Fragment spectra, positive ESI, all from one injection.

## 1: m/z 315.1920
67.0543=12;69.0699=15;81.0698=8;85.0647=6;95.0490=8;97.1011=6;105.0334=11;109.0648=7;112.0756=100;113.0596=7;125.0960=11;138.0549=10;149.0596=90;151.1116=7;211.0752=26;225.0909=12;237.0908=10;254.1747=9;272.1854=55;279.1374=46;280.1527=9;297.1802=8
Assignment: Best ion formula, uncertain: C18H28NaO3+. Another ion of the same compound would help confirm this. Some main peaks are unassigned, so the spectrum may be mixed. Observed at 232 s.

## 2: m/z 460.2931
70.0652=7;73.0284=11 "C3H5O2+";75.0260=9 "C3H7S+";87.0440=11 "C4H7O2+";89.0596=100 "C4H9O2+";93.0366=27 "C3H9OS+";93.0699=7 "C7H9+";95.0159=21 "C2H7O2S+";107.0854=7 "C8H11+";116.0527=7;119.0523=51 "C5H11OS+";125.0961=7 "C8H13O+";133.0858=52 "C6H13O3+";147.0471=32 "C6H11O2S+";163.0782=36 "C7H15O2S+";177.1123=12 "C8H17O4+";201.1118=12 "C10H17O4+";207.1044=26 "C9H19O3S+";215.1269=12 "C11H19O4+";251.1305=16 "C11H23O4S+";425.2622=15;460.2886=18 "C20H46NO8S+ (precursor)"
Assignment: Best ion formula, uncertain: C20H46NO8S+. This spectrum alone may not be enough to confirm it. Observed at 234 s.
Chance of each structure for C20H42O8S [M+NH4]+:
  CCCCCCCCCCCCOCCOCCOCCOCCOS(=O)(=O)O 25%
  none of these 75%

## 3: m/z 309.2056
59.0494=26 "C3H7O+";81.0698=47 "C6H9+";85.0647=27 "C5H9O+";93.0698=34 "C7H9+";95.0855=37 "C7H11+";99.0440=42 "C5H7O2+";105.0698=26 "C8H9+";107.0854=39 "C8H11+";109.0647=39 "C7H9O+";109.1011=25 "C8H13+";121.0647=85 "C8H9O+ loss of C10H20O3";121.1011=32 "C9H13+ loss of C9H16O4";123.0802=30 "C8H11O+ loss of C10H18O3";125.0959=35 "C8H13O+ loss of C10H16O3";189.1273=24 "C13H17O+ loss of C5H12O3";250.1775=100;263.1067=78;273.1845=35 "C18H25O2+ loss of 2 H2O";291.1322=31;291.1616=27;291.1953=47 "C18H27O3+ loss of H2O";309.2060=46 "C18H29O4+ (precursor)"
Assignment: Best ion formula, uncertain: C18H29O4+. Observed at 234 s.

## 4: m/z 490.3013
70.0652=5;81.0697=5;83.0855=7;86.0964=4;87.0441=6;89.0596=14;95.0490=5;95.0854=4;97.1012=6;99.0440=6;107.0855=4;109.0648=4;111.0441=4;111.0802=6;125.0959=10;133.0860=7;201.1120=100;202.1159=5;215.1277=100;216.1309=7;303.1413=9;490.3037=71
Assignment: Tentative formulas, best first: C24H44NO9+ 0.62. Assuming C24H44NO9+: fragment formulas: 215.1277 C11H19O4+, 201.1120 C10H17O4+, 133.0860 C6H13O3+, 125.0959 C8H13O+, 111.0802 C7H11O+, 109.0648 C7H9O+, 107.0855 C8H11+, 99.0440 C5H7O2+, 97.1012 C7H13+, 95.0854 C7H11+, 95.0490 C6H7O+, 89.0596 C4H9O2+, 87.0441 C4H7O2+, 83.0855 C6H11+, 81.0697 C6H9+. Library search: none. Observed at 235 s.

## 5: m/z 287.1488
81.0698=15 "C6H9+";95.0855=20 "C7H11+ loss of C7H12O6";100.0756=13;111.0441=18 "C6H7O2+ loss of C8H16O4";113.0596=100 "C6H9O2+ loss of C8H14O4";121.0647=22 "C8H9O+ loss of C6H14O5";123.0803=27 "C8H11O+ loss of C6H12O5";125.0960=11 "C8H13O+ loss of C6H10O5";128.0705=34;141.0909=49 "C8H13O2+ loss of C6H10O4";159.1166=16 "C12H15+ loss of C2H8O6";177.1273=11 "C12H17O+ loss of C2H6O5";187.1117=19 "C13H15O+ loss of CH8O5";205.1222=44 "C13H17O2+ loss of CH6O4";223.1325=21 "C13H19O3+ loss of CH2O2 + H2O";233.1169=19 "C14H17O3+ loss of 3 H2O";237.1074=10;241.1422=10;247.0916=16;251.1269=11 "C14H19O4+ loss of 2 H2O";263.1067=16;265.1024=39
Assignment: Best ion formula, uncertain: C14H23O6+. Observed at 236 s.

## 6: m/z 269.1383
81.0699=40 "C6H9+ loss of C8H12O5";93.0699=23 "C7H9+ loss of C7H12O5";95.0855=50 "C7H11+ loss of C7H10O5";97.0648=23 "C6H9O+ loss of C8H12O4";121.0647=43 "C8H9O+ loss of C6H12O4";123.0803=46 "C8H11O+ loss of C6H10O4";139.1118=21 "C9H15O+ loss of C5H6O4";145.1011=25 "C11H13+ loss of C3H8O5";159.1167=43 "C12H15+ loss of C2H6O5";169.1009=23 "C13H13+ loss of CH8O5";177.1272=27 "C12H17O+ loss of C2H4O4";183.1015=59 "C10H15O3+ loss of C4H6O2";187.1116=59 "C13H15O+ loss of CH6O4";205.1222=100 "C13H17O2+ loss of CH2O2 + H2O";210.1851=77;215.1067=26 "C14H15O2+ loss of 3 H2O";227.2117=28;233.1171=68 "C14H17O3+ loss of 2 H2O";233.1529=33;251.1261=21;263.1068=29;269.1373=34 "C14H21O5+ (precursor)"
Assignment: C14H21O5+; most likely C14H20O5 as [M+H]+. No structure assigned. Observed at 236 s.

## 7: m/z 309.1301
67.0543=5 "C5H7+";81.0698=10 "C6H9+";85.0646=5 "C5H9O+";93.0699=6 "C7H9+";95.0490=5 "C6H7O+";95.0854=8 "C7H11+";97.0647=5 "C6H9O+";99.0439=8 "C5H7O2+";107.0854=7 "C8H11+";109.0647=9 "C7H9O+";121.0646=7 "C8H9O+ loss of C6H13NaO5";121.1010=6 "C9H13+ loss of C5H9NaO6";123.0803=6 "C8H11O+ loss of C6H11NaO5";125.0959=8 "C8H13O+ loss of C6H9NaO5";171.1162=6 "C13H15+ loss of CH7NaO6";189.1273=5 "C13H17O+ loss of CH5NaO5";263.1065=23;273.1850=7;291.1324=7;291.1614=7;291.1959=9;309.1307=100 "C14H22NaO6+ (precursor)"
Assignment: Best ion formula, uncertain: C14H22NaO6+. Observed at 237 s.

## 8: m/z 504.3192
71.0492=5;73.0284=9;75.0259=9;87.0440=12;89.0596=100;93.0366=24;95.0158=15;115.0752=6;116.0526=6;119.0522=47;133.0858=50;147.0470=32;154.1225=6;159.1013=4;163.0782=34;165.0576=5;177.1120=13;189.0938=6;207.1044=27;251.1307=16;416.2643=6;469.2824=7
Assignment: Fragments with one fitting formula: 154.1225 C9H16NO+, 133.0858 C6H13O3+, 115.0752 C6H11O2+, 89.0596 C4H9O2+, 87.0440 C4H7O2+, 73.0284 C3H5O2+, 71.0492 C4H7O+. Often a marker: 133.0858 (polyethylene glycol unit), 89.0596 (polyethylene glycol unit); isomers are possible. No formula scored well. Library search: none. Observed at 237 s.

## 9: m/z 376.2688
86.0963=6 "C5H12N+";149.1323=4 "C11H17+";257.1744=100 "C14H25O4+ loss of C5H13NO2";258.1779=10;376.2690=44 "C19H38NO6+ (precursor)"
Assignment: Best ion formula, uncertain: C19H38NO6+. Observed at 240 s.

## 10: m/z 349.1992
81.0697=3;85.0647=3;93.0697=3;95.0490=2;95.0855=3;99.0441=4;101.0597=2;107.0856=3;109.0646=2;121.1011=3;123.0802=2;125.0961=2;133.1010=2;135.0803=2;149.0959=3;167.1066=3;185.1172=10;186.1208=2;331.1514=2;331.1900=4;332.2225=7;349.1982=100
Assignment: Losses from the precursor: H2O to 331.1900. Fragments with one fitting formula: 149.0959 C10H13O+, 135.0803 C9H11O+, 133.1010 C10H13+, 125.0961 C8H13O+, 123.0802 C8H11O+, 121.1011 C9H13+, 109.0646 C7H9O+, 107.0856 C8H11+, 101.0597 C5H9O2+, 99.0441 C5H7O2+, 95.0855 C7H11+, 95.0490 C6H7O+, 93.0697 C7H9+, 85.0647 C5H9O+, 81.0697 C6H9+. No formula scored well. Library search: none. Observed at 240 s.

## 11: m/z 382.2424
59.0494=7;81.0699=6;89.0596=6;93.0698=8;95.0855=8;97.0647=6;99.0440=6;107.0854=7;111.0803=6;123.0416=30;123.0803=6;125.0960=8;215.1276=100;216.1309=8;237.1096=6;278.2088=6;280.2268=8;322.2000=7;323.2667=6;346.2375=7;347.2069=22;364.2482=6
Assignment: Ion formula C17H36NO8+; adduct and structure open. A better scan would help confirm this. Some main peaks are unassigned, so the spectrum may be mixed. Observed at 241 s.

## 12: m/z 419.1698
73.0284=6 "C3H5O2+";89.0596=13 "C4H9O2+";107.0490=7 "C7H7O+";133.0860=7 "C6H13O3+";139.0753=5 "C8H11O2+";167.0701=46 "C9H11O3+";173.0595=7 "C11H9O2+";205.0858=13 "C12H13O3+";217.0860=11 "C13H13O3+";247.0965=12 "C14H15O4+ loss of C8H12O4";315.0860=43 "C17H15O6+ loss of C5H12O2";316.0892=6;330.1094=100 "C18H18O6+•";331.1135=18;343.1175=9 "C19H19O6+ loss of C3H8O2";351.1220=9 "C21H19O5+ loss of CH8O3";358.2239=8;359.1832=5;369.1325=5 "C21H21O6+ loss of CH6O2";383.1480=13 "C22H23O6+ loss of 2 H2O";401.1526=6;401.2291=6
Assignment: [M+H]+ of C22H26O8; probably syringaresinol, COc1cc(C2OCC3C(c4cc(OC)c(O)c(OC)c4)OCC23)cc(OC)c1O or a near isomer. Observed at 243 s.
Chance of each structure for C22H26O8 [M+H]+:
  syringaresinol, COc1cc(C2OCC3C(c4cc(OC)c(O)c(OC)c4)OCC23)cc(OC)c1O 32%
  none of these 68%

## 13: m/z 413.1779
59.0494=16 "C3H7O+";81.0698=3 "C6H9+";89.0596=2 "C4H9O2+";95.0490=2 "C6H7O+";95.0855=3 "C7H11+";97.1011=3 "C7H13+";99.0440=2 "C5H7O2+";107.0854=2 "C8H11+";117.0909=8 "C6H13O2+";123.0803=5 "C8H11O+";125.0960=5 "C8H13O+";151.0751=2 "C9H11O2+";169.0470=6 "C6H10NaO4+";175.1328=4 "C9H19O3+";189.1121=5 "C9H17O4+";211.0938=4 "C9H16NaO4+";225.0729=2 "C9H14NaO5+ loss of C9H16O4";227.1271=3 "C12H19O4+ loss of C6H11NaO5";245.1376=3 "C12H21O5+ loss of C6H9NaO4";267.1200=12 "C12H20NaO5+ loss of C6H10O4";367.2682=3;413.1770=100 "C18H30NaO9+ (precursor)"
Assignment: C18H30NaO9+; most likely C18H30O9 as [M+Na]+. No structure assigned. Observed at 245 s.

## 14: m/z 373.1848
55.0545=30 "C4H7+";67.0542=9 "C5H7+";69.0699=14 "C5H9+";81.0699=10 "C6H9+";83.0490=24 "C5H7O+";83.0854=35 "C6H11+";97.1011=62 "C7H13+";101.0597=64 "C5H9O2+";107.0854=19 "C8H11+";111.0440=68 "C6H7O2+";111.0803=11 "C7H11O+";125.0960=81 "C8H13O+";129.0545=53 "C6H9O3+";135.0803=9 "C9H11O+";143.0701=20 "C7H11O3+";147.0650=26 "C6H11O4+";175.0967=11 "C8H15O4+ loss of C10H14O4";185.0808=12 "C9H13O4+ loss of C9H16O4";189.1120=65 "C9H17O4+ loss of C9H12O4";227.1274=41 "C12H19O4+ loss of C6H10O4";245.1378=9 "C12H21O5+ loss of C6H8O3";373.1868=100 "C18H29O8+ (precursor)"
Assignment: Best ion formula, uncertain: C18H29O8+. A better scan would help confirm this. Observed at 246 s.

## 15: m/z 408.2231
97.1027=14;101.0612=11;107.0870=9;111.0454=15;125.0960=29 "C8H13O+";129.0545=13 "C6H9O3+";171.1015=8 "C9H15O3+";173.0810=18 "C8H13O4+";185.0809=12 "C9H13O4+";189.1121=42 "C9H17O4+";203.0912=49 "C9H15O5+";213.1115=8 "C11H17O4+ loss of C7H17NO5";215.1275=28 "C11H19O4+ loss of C7H15NO5";227.1276=82 "C12H19O4+ loss of C6H15NO5";228.1308=6;233.1144=6;245.1381=100 "C12H21O5+ loss of C6H13NO4";246.1418=8;251.1251=58;252.1287=15;293.1352=9;373.1851=43 "C18H29O8+ loss of H2O + NH3"
Assignment: Best ion formula, uncertain: C18H34NO9+. Observed at 246 s.

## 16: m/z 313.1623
71.0492=3 "C4H7O+";81.0698=4 "C6H9+";91.0542=5 "C7H7+";93.0698=5 "C7H9+";95.0854=5 "C7H11+";105.0699=3 "C8H9+";107.0854=6 "C8H11+";109.1012=3 "C8H13+";123.0804=3 "C8H11O+ loss of C6H15NaO5";125.0597=4 "C7H9O2+ loss of C7H17NaO4";125.0960=4 "C8H13O+ loss of C6H13NaO5";133.1010=3 "C10H13+ loss of C4H13NaO6";151.0389=8 "C8H7O3+ loss of C6H19NaO3";185.1324=3;203.1432=4;209.1170=5 "C12H17O3+ loss of C2H9NaO3";231.1378=9;249.1482=12;259.1326=4;277.1435=16;295.1539=6;313.1618=100 "C14H26NaO6+ (precursor)"
Assignment: Best ion formula, uncertain: C14H26NaO6+. Another ion of the same compound would help confirm this. Observed at 248 s.

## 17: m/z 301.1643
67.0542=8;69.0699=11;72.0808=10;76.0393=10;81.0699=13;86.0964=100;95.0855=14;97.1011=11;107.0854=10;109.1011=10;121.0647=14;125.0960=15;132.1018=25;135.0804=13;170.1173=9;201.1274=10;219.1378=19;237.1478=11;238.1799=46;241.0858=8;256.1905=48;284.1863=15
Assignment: Losses from the precursor: CH2O2 + H2O to 237.1478. Fragments with one fitting formula: 170.1173 C9H16NO2+, 135.0804 C9H11O+, 132.1018 C6H14NO2+, 125.0960 C8H13O+, 121.0647 C8H9O+, 109.1011 C8H13+, 107.0854 C8H11+, 97.1011 C7H13+, 95.0855 C7H11+, 86.0964 C5H12N+, 81.0699 C6H9+, 76.0393 C2H6NO2+, 72.0808 C4H10N+, 69.0699 C5H9+, 67.0542 C5H7+. Often a marker: 86.0964 (leucine or isoleucine immonium); isomers are possible. No formula scored well. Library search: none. Observed at 248 s.

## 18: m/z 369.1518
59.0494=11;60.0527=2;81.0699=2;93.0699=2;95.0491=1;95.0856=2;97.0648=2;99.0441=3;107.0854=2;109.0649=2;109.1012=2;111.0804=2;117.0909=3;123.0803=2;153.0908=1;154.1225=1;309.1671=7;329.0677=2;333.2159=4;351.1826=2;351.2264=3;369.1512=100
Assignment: Fragments with one fitting formula: 154.1225 C9H16NO+, 123.0803 C8H11O+, 117.0909 C6H13O2+, 111.0804 C7H11O+, 109.1012 C8H13+, 109.0649 C7H9O+, 107.0854 C8H11+, 99.0441 C5H7O2+, 97.0648 C6H9O+, 95.0856 C7H11+, 95.0491 C6H7O+, 93.0699 C7H9+, 81.0699 C6H9+, 59.0494 C3H7O+. No formula scored well. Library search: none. Observed at 250 s.

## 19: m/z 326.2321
67.0543=23 "C5H7+";71.0492=13 "C4H7O+";76.0393=30 "C2H6NO2+";81.0698=21 "C6H9+";84.0808=13 "C5H10N+";85.0648=13 "C5H9O+";86.0964=100 "C5H12N+";91.0542=64 "C7H7+";93.0698=15 "C7H9+";95.0855=38 "C7H11+";105.0698=10 "C8H9+";107.0854=15 "C8H11+";109.1012=12 "C8H13+";119.0855=11 "C9H11+";121.1010=13 "C9H13+";123.0804=12 "C8H11O+";125.0960=14 "C8H13O+";135.1167=11 "C10H15+ loss of C8H17NO4";147.1166=16 "C11H15+ loss of C7H17NO4";233.1648=36;240.1591=15 "C13H22NO3+ loss of C5H10O";326.2322=23 "C18H32NO4+ (precursor)"
Assignment: A weak lead: FA 16:2;O amide of glycine, C18H31NO4, [M+H]+. Observed at 251 s.

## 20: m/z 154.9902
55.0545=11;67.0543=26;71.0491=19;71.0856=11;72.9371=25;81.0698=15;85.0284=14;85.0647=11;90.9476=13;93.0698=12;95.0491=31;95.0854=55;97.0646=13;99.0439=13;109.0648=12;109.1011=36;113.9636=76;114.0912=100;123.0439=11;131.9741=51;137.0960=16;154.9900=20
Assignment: Likely iron adduct ion: FeC4H7N2O+. A better scan would help confirm this. Observed at 255 s.

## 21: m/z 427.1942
59.0494=3 "C3H7O+";81.0698=1 "C6H9+";83.0855=2 "C6H11+";89.0597=1 "C4H9O2+";93.0698=1 "C7H9+";95.0854=1 "C7H11+";99.0440=1 "C5H7O2+";107.0855=2 "C8H11+";109.1012=1 "C8H13+";111.0804=2 "C7H11O+";125.0960=2 "C8H13O+";129.0910=2 "C7H13O2+";157.0855=1 "C8H13O3+";175.0967=3 "C8H15O4+";183.0628=3 "C7H12NaO4+";189.1117=1 "C9H17O4+";197.0784=12 "C8H14NaO4+";211.0940=2 "C9H16NaO4+";231.1222=4 "C11H19O5+ loss of C8H13NaO4";253.1045=10 "C11H18NaO5+ loss of C8H14O4";267.1200=3 "C12H20NaO5+ loss of C7H12O4";427.1928=100 "C19H32NaO9+ (precursor)"
Assignment: Best ion formula, uncertain: C19H32NaO9+. Observed at 256 s.

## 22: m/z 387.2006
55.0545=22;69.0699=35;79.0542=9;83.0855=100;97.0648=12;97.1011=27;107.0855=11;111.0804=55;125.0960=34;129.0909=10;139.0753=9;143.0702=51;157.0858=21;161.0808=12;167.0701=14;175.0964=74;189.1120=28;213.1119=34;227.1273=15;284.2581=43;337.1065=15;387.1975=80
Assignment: Tentative formulas, best first: C19H31O8+ 0.88. Assuming C19H31O8+: main product ions: 227.1273 C12H19O4+, 213.1119 C11H17O4+, 189.1120 C9H17O4+, 175.0964 C8H15O4+, 167.0701 C9H11O3+, 161.0808 C7H13O4+, 157.0858 C8H13O3+, 143.0702 C7H11O3+, 139.0753 C8H11O2+, 129.0909 C7H13O2+, 125.0960 C8H13O+, 111.0804 C7H11O+, 107.0855 C8H11+, 97.1011 C7H13+, 97.0648 C6H9O+, 83.0855 C6H11+, 79.0542 C6H7+, 69.0699 C5H9+, 55.0545 C4H7+. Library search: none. Observed at 257 s.

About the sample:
Source given for the study: built environment
Instrument: Q Exactive
Study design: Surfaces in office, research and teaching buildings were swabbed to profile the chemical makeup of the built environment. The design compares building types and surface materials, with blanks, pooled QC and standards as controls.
Material: metal surface swab
Method: C18 positive ESI Q Exactive Plus
Setting: office building
Surface location: stair_handrail
Extract: 50% ethanol
Data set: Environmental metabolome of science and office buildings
Tags: built environment
